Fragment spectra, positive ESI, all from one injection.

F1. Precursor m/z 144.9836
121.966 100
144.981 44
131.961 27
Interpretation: Best ion formula, uncertain: C5H2N2NaS+. A better scan would help confirm this. Much of the strong signal is not assigned to this ion. tR 10.2 min.

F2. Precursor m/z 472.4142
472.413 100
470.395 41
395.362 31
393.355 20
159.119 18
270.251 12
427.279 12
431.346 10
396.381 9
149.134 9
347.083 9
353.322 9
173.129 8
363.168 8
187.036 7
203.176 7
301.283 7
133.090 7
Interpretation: Best ion formula, uncertain: C31H54NO2+. tR 10.3 min.

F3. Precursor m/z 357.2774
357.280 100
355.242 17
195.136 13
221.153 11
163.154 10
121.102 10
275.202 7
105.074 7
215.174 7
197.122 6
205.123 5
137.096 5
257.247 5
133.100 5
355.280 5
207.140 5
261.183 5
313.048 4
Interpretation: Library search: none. No formula scored well. Low-mass fragments fit 137.096 C9H13O+, 133.100 C10H13+. tR 10.3 min.

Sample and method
Source: Homo sapiens
Instrument: maXis impact HD
Method: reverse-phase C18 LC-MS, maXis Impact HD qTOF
Material: stool (fecal swab)
Extract: 90% ethanol-water
Project: American Gut Phase 1 - Metabolomics
Accession: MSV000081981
